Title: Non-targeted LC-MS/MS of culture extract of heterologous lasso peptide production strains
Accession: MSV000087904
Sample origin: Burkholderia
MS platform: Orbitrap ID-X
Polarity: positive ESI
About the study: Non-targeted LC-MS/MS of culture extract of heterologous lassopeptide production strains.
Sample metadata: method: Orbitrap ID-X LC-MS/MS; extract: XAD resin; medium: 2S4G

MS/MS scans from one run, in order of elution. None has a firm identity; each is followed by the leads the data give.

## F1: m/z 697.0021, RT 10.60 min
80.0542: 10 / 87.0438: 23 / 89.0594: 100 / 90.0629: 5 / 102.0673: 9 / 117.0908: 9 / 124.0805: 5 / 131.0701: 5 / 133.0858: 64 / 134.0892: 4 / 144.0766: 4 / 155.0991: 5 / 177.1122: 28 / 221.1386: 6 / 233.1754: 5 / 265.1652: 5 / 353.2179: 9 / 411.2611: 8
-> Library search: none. Formula: undetermined. Low-mass fragments fit 133.0858 C6H13O3+, 117.0908 C6H13O2+, 89.0594 C4H9O2+, 87.0438 C4H7O2+. Often a marker: 133.0858 (polyethylene glycol unit), 89.0594 (polyethylene glycol unit); isomers are possible.

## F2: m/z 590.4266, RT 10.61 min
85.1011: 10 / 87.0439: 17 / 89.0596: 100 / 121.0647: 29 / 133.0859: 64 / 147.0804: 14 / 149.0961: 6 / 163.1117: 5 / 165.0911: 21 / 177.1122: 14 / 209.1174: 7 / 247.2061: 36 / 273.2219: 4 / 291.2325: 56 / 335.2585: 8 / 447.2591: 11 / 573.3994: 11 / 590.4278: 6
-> [M+NH4]+ of C31H56O9; a weak lead is CCCCCCCCCc1ccc(OCCOCCOCCOCCOCCOCCOCCOCCO)cc1 or something close to it. Likely class: Phenol ethers.
Peak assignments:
- 85.1011 C6H13+
- 87.0439 C4H7O2+
- 121.0647 C8H9O+
- 147.0804 C10H11O+
- 149.0961 C10H13O+
- 163.1117 C11H15O+
- 165.0911 C10H13O2+
- 209.1174 C12H17O3+
- 247.2061 C17H27O+
- 273.2219 C19H29O+
- 291.2325 C19H31O2+
- 447.2591 C22H39O9+
- 573.3994 C31H57O9+ (NH3 lost)
- 590.4278 C31H60NO9+ (precursor)
Candidates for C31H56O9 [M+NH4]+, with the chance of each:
- CCCCCCCCCc1ccc(OCCOCCOCCOCCOCCOCCOCCOCCO)cc1: 30%
- CCCCCCC(C)(C)c1ccc(OCCOCCOCCOCCOCCOCCOCCOCCO)cc1: 20%
- none of these: 50%

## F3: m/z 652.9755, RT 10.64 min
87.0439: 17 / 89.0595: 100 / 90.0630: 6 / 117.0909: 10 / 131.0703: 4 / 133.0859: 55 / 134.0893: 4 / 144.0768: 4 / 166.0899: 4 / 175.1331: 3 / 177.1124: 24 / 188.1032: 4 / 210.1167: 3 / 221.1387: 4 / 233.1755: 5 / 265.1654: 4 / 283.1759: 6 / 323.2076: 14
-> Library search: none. Formula: undetermined. Low-mass fragments fit 133.0859 C6H13O3+, 117.0909 C6H13O2+, 89.0595 C4H9O2+, 87.0439 C4H7O2+. Often a marker: 133.0859 (polyethylene glycol unit), 89.0595 (polyethylene glycol unit); isomers are possible.

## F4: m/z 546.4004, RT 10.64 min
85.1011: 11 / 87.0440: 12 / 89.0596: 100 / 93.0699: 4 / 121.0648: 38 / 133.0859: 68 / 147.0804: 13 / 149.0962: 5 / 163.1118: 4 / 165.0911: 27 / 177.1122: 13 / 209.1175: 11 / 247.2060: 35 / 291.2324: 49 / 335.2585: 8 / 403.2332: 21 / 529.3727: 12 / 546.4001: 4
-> [M+NH4]+ of C29H52O8; a weak lead is CCCCCCCCCc1ccc(OCCOCCOCCOCCOCCOCCOCCO)cc1 or something close to it. Likely class: Benzene and substituted derivatives.
Peak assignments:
- 85.1011 C6H13+
- 87.0440 C4H7O2+
- 121.0648 C8H9O+
- 147.0804 C10H11O+
- 149.0962 C10H13O+
- 163.1118 C11H15O+
- 165.0911 C10H13O2+
- 209.1175 C12H17O3+
- 247.2060 C17H27O+
- 291.2324 C19H31O2+
- 403.2332 C20H35O8+
- 529.3727 C29H53O8+ (NH3 lost)
- 546.4001 C29H56NO8+ (precursor)
Candidates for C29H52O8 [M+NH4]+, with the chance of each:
- CCCCCCCCCc1ccc(OCCOCCOCCOCCOCCOCCOCCO)cc1: 22%
- CCCCCCC(C)(C)c1ccc(OCCOCCOCCOCCOCCOCCOCCO)cc1: 18%
- none of these: 60%

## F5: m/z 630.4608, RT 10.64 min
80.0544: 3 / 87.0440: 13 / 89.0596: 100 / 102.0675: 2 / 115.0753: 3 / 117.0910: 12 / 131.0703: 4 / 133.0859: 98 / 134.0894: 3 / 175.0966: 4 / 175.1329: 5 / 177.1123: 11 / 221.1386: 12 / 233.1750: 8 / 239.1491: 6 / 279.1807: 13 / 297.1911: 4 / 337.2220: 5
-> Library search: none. Tentative formulas, best first: C34H64NO9+ 0.12. Low-mass fragments fit 133.0859 C6H13O3+, 117.0910 C6H13O2+, 89.0596 C4H9O2+, 87.0440 C4H7O2+. Often a marker: 133.0859 (polyethylene glycol unit), 89.0596 (polyethylene glycol unit); isomers are possible.

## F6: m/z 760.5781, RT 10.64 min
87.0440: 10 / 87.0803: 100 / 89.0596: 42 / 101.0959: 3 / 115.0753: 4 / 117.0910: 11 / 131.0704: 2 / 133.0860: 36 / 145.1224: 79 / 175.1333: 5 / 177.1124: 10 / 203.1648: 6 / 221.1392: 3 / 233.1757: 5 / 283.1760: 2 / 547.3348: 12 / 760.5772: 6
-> C38H82NO13+; most likely C38H78O13 as [M+NH4]+. No structure assigned.
Peak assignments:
- 87.0440 C4H7O2+
- 87.0803 C5H11O+
- 89.0596 C4H9O2+
- 115.0753 C6H11O2+
- 117.0910 C6H13O2+
- 133.0860 C6H13O3+
- 145.1224 C8H17O2+
- 175.1333 C9H19O3+
- 177.1124 C8H17O4+
- 203.1648 C11H23O3+
- 233.1757 C12H25O4+
- 547.3348 C24H51O13+
- 760.5772 C38H82NO13+ (precursor)

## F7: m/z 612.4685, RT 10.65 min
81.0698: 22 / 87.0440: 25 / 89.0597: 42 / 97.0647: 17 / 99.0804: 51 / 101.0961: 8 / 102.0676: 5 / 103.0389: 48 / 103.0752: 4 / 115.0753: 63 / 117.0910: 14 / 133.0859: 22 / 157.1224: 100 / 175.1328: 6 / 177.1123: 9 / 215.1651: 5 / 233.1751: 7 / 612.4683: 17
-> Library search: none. Tentative formulas, best first: C31H66NO10+ 0.37. Low-mass fragments fit 157.1224 C9H17O2+, 133.0859 C6H13O3+, 117.0910 C6H13O2+, 115.0753 C6H11O2+, 103.0389 C4H7O3+, 101.0961 C6H13O+, 99.0804 C6H11O+, 97.0647 C6H9O+, 89.0597 C4H9O2+, 87.0440 C4H7O2+, 81.0698 C6H9+. Often a marker: 133.0859 (polyethylene glycol unit), 89.0597 (polyethylene glycol unit); isomers are possible.

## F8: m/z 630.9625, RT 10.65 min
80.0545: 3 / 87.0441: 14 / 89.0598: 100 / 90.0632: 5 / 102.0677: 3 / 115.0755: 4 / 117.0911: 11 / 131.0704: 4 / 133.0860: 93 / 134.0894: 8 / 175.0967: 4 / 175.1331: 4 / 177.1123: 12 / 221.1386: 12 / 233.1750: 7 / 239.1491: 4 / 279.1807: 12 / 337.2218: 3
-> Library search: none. Formula: undetermined. Low-mass fragments fit 133.0860 C6H13O3+, 117.0911 C6H13O2+, 89.0598 C4H9O2+, 87.0441 C4H7O2+. Often a marker: 133.0860 (polyethylene glycol unit), 89.0598 (polyethylene glycol unit); isomers are possible.

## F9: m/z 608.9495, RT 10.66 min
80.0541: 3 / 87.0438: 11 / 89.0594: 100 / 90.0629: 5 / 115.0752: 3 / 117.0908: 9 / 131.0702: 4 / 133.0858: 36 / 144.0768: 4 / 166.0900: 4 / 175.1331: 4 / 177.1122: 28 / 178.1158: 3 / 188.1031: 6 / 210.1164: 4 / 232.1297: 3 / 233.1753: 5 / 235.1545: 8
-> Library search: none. Formula: undetermined. Low-mass fragments fit 133.0858 C6H13O3+, 117.0908 C6H13O2+, 89.0594 C4H9O2+, 87.0438 C4H7O2+. Often a marker: 133.0858 (polyethylene glycol unit), 89.0594 (polyethylene glycol unit); isomers are possible.

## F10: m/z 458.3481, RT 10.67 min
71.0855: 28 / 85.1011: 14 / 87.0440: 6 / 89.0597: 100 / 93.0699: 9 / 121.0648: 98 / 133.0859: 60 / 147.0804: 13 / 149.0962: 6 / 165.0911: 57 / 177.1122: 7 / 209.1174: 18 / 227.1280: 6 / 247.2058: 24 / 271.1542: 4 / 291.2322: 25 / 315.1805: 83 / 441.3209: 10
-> [M+NH4]+ of C25H44O6; a weak lead is CCCCCCCCCc1ccc(OCCOCCOCCOCCOCCO)cc1 or something close to it. Likely class: Benzene and substituted derivatives.
Peak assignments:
- 71.0855 C5H11+
- 85.1011 C6H13+
- 87.0440 C4H7O2+
- 93.0699 C7H9+
- 121.0648 C8H9O+
- 147.0804 C10H11O+
- 149.0962 C10H13O+
- 165.0911 C10H13O2+
- 209.1174 C12H17O3+
- 227.1280 C12H19O4+
- 247.2058 C17H27O+
- 271.1542 C14H23O5+
- 315.1805 C16H27O6+
- 441.3209 C25H45O6+ (NH3 lost)
Candidates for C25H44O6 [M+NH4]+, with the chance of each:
- CCCCCCC(C)(C)c1ccc(OCCOCCOCCOCCOCCO)cc1: 28%
- CCCCCCCCCc1ccc(OCCOCCOCCOCCOCCO)cc1: 14%
- none of these: 58%

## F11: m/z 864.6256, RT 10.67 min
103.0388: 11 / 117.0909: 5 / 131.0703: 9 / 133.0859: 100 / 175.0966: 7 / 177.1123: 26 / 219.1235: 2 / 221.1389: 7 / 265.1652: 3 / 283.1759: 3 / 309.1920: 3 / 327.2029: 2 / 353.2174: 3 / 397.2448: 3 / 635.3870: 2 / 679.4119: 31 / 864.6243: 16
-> C42H90NO16+; most likely C42H86O16 as [M+NH4]+. No structure assigned.
Peak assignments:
- 103.0388 C4H7O3+
- 117.0909 C6H13O2+
- 131.0703 C6H11O3+
- 133.0859 C6H13O3+
- 175.0966 C8H15O4+
- 177.1123 C8H17O4+
- 221.1389 C10H21O5+
- 679.4119 C30H63O16+
- 864.6243 C42H90NO16+ (precursor)
Candidates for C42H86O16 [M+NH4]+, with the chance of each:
- CCCCCCCCCCCCOCCOCCOCCOCCOCCOCCOCCOCCOCCOCCOCCOCCOCCOCCOCCO: 50%
- none of these: 50%

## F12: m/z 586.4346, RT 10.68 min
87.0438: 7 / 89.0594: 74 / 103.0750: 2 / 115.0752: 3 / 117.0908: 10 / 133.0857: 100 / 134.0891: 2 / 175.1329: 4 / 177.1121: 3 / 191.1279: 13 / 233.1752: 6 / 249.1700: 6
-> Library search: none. Tentative formulas, best first: C32H60NO8+ 0.16. Low-mass fragments fit 133.0857 C6H13O3+, 89.0594 C4H9O2+, 87.0438 C4H7O2+. Often a marker: 133.0857 (polyethylene glycol unit), 89.0594 (polyethylene glycol unit); isomers are possible.

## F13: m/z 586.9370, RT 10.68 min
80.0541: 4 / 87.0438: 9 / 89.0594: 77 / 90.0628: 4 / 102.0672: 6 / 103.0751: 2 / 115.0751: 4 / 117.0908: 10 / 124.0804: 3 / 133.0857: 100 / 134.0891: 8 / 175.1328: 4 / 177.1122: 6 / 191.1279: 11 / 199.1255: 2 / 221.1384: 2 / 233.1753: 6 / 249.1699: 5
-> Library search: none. Formula: undetermined. Low-mass fragments fit 133.0857 C6H13O3+, 89.0594 C4H9O2+, 87.0438 C4H7O2+. Often a marker: 133.0857 (polyethylene glycol unit), 89.0594 (polyethylene glycol unit); isomers are possible.

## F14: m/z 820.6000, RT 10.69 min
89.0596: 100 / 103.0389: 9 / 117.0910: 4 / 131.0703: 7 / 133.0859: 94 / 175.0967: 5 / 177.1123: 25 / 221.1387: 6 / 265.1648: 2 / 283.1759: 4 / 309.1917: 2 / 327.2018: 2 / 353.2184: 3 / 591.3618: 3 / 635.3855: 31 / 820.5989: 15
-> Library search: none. Formula: undetermined. Low-mass fragments fit 133.0859 C6H13O3+, 131.0703 C6H11O3+, 103.0389 C4H7O3+, 89.0596 C4H9O2+. Often a marker: 133.0859 (polyethylene glycol unit), 89.0596 (polyethylene glycol unit); isomers are possible.

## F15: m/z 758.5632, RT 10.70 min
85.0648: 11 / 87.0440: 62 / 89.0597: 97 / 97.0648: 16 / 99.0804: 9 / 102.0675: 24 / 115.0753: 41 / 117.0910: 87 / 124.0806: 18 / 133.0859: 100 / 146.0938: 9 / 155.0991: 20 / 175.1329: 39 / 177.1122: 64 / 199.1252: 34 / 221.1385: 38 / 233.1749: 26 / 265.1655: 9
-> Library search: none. Formula: undetermined. Low-mass fragments fit 133.0859 C6H13O3+, 117.0910 C6H13O2+, 115.0753 C6H11O2+, 99.0804 C6H11O+, 97.0648 C6H9O+, 89.0597 C4H9O2+, 87.0440 C4H7O2+, 85.0648 C5H9O+. Often a marker: 133.0859 (polyethylene glycol unit), 89.0597 (polyethylene glycol unit); isomers are possible.

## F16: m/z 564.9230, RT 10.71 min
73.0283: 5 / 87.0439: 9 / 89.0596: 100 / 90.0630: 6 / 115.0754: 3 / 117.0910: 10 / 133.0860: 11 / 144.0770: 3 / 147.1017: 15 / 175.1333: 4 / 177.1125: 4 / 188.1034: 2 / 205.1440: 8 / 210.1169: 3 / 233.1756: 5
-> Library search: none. Formula: undetermined. Low-mass fragments fit 147.1017 C7H15O3+, 133.0860 C6H13O3+, 117.0910 C6H13O2+, 89.0596 C4H9O2+, 87.0439 C4H7O2+, 73.0283 C3H5O2+. Often a marker: 89.0596 (polyethylene glycol unit); isomers are possible.

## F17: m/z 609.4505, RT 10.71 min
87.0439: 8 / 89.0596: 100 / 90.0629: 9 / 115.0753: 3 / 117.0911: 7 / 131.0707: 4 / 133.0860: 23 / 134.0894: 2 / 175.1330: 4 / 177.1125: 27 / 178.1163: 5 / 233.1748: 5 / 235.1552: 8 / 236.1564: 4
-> Best ion formula, uncertain: C37H62NaO5+. This ion alone may not settle the call.
Peak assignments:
- 87.0439 C4H7O2+
- 117.0911 C6H13O2+
- 131.0707 C6H11O3+
- 175.1330 C9H19O3+
- 233.1748 C12H25O4+

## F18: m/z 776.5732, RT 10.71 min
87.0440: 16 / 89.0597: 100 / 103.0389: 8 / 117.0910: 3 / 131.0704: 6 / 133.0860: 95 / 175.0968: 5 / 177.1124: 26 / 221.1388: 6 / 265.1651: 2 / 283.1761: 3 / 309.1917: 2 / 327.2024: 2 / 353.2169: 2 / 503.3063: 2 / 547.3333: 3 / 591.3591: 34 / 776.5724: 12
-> Best ion formula, uncertain: C38H82NO14+. Likely class: Organooxygen compounds.
Peak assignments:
- 87.0440 C4H7O2+
- 89.0597 C4H9O2+
- 103.0389 C4H7O3+
- 131.0704 C6H11O3+
- 133.0860 C6H13O3+
- 175.0968 C8H15O4+
- 177.1124 C8H17O4+
- 221.1388 C10H21O5+
- 591.3591 C26H55O14+
- 776.5724 C38H82NO14+ (precursor)
Candidates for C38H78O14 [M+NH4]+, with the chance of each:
- CCCCCCCCCCCCOCCOCCOCCOCCOCCOCCOCCOCCOCCOCCOCCOCCOCCO: 42%
- none of these: 58%

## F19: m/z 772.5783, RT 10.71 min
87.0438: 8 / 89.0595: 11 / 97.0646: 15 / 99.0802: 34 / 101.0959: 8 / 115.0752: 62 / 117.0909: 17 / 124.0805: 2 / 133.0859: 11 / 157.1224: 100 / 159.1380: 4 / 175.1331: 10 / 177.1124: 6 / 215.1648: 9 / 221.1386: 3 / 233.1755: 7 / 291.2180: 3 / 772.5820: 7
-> Best ion formula, uncertain: C39H82NO13+.
Peak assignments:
- 87.0438 C4H7O2+
- 89.0595 C4H9O2+
- 97.0646 C6H9O+
- 99.0802 C6H11O+
- 101.0959 C6H13O+
- 115.0752 C6H11O2+
- 117.0909 C6H13O2+
- 133.0859 C6H13O3+
- 157.1224 C9H17O2+
- 159.1380 C9H19O2+
- 175.1331 C9H19O3+
- 177.1124 C8H17O4+
- 215.1648 C12H23O3+
- 233.1755 C12H25O4+
- 772.5820 C39H82NO13+ (precursor)
Candidates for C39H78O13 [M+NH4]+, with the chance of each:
- C=CCOCC(C)OCC(C)OCC(C)OCC(C)OCC(C)OCC(C)OCC(C)OCC(C)OCC(C)OCC(C)OCC(C)OCC(C)O (in silico): 9%
- C=CCOC(C)COC(C)COC(C)COC(C)COC(C)COC(C)COC(C)COC(C)COC(C)COC(C)COC(C)COC(C)CO (in silico): 4%
- none of these: 87%

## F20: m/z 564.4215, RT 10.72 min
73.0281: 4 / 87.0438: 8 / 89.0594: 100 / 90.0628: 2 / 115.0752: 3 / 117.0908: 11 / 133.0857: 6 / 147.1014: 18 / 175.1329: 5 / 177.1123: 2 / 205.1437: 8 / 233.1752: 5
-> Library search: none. Tentative formulas, best first: C28H58N3O8+ 0.18. Low-mass fragments fit 147.1014 C7H15O3+, 133.0857 C6H13O3+, 89.0594 C4H9O2+, 87.0438 C4H7O2+. Often a marker: 89.0594 (polyethylene glycol unit); isomers are possible.

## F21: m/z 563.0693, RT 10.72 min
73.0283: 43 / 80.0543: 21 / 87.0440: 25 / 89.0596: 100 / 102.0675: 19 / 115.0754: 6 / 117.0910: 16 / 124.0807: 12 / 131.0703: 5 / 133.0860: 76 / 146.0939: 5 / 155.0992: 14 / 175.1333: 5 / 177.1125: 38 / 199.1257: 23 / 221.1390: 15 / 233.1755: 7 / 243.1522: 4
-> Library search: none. Formula: undetermined. Low-mass fragments fit 133.0860 C6H13O3+, 117.0910 C6H13O2+, 115.0754 C6H11O2+, 89.0596 C4H9O2+, 87.0440 C4H7O2+, 73.0283 C3H5O2+. Often a marker: 133.0860 (polyethylene glycol unit), 89.0596 (polyethylene glycol unit); isomers are possible.

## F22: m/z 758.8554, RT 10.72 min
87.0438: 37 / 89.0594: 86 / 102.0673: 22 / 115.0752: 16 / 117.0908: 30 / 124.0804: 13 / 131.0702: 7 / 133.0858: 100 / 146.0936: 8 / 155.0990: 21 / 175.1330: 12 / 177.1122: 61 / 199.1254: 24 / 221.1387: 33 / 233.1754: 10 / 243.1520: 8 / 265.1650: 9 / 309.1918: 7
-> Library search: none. Formula: undetermined. Low-mass fragments fit 133.0858 C6H13O3+, 131.0702 C6H11O3+, 117.0908 C6H13O2+, 115.0752 C6H11O2+, 89.0594 C4H9O2+, 87.0438 C4H7O2+. Often a marker: 133.0858 (polyethylene glycol unit), 89.0594 (polyethylene glycol unit); isomers are possible.

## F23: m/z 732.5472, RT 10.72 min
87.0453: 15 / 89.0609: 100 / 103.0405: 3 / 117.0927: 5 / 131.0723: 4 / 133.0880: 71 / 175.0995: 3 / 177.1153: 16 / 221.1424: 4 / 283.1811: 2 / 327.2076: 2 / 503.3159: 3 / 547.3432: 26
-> Best ion formula, uncertain: C36H78NO13+. This ion alone may not settle the call.

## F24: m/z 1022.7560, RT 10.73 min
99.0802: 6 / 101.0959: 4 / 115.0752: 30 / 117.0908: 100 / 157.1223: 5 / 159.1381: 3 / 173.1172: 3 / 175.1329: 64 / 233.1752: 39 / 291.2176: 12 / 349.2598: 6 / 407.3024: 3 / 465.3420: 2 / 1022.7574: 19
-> [M+NH4]+ of C51H104O18; best candidate, uncertain: CC(O)COC(C)COC(C)COC(C)COC(C)COC(C)COC(C)COC(C)COC(C)COC(C)COC(C)COC(C)COC(C)COC(C)COC(C)COC(C)COC(C)CO.
Peak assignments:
- 99.0802 C6H11O+
- 101.0959 C6H13O+
- 115.0752 C6H11O2+
- 117.0908 C6H13O2+
- 157.1223 C9H17O2+
- 175.1329 C9H19O3+
- 233.1752 C12H25O4+
- 291.2176 C15H31O5+
- 349.2598 C18H37O6+
- 1022.7574 C51H108NO18+ (precursor)
Candidates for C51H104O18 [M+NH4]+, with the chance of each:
- CC(O)COC(C)COC(C)COC(C)COC(C)COC(C)COC(C)COC(C)COC(C)COC(C)COC(C)COC(C)COC(C)COC(C)COC(C)COC(C)COC(C)CO: 59%
- none of these: 41%

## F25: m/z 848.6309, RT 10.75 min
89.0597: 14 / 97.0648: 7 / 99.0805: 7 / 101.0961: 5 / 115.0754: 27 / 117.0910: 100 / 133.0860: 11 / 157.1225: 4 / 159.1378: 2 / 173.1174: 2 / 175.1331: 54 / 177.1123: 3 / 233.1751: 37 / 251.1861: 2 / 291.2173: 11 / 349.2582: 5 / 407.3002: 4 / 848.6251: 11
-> Best ion formula, uncertain: C42H90NO15+.
Peak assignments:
- 89.0597 C4H9O2+
- 97.0648 C6H9O+
- 99.0805 C6H11O+
- 101.0961 C6H13O+
- 115.0754 C6H11O2+
- 117.0910 C6H13O2+
- 133.0860 C6H13O3+
- 175.1331 C9H19O3+
- 233.1751 C12H25O4+
- 291.2173 C15H31O5+
- 349.2582 C18H37O6+
- 848.6251 C42H90NO15+ (precursor)
Candidates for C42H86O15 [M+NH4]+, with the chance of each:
- CC(O)COC(C)COC(C)COC(C)COC(C)COC(C)COC(C)COC(C)COC(C)COC(C)COC(C)COC(C)COC(C)COC(C)CO: 18%
- OCCCOCCCOCCCOCCCOCCCOCCCOCCCOCCCOCCCOCCCOCCCOCCCOCCCOCCCO: 3%
- none of these: 79%
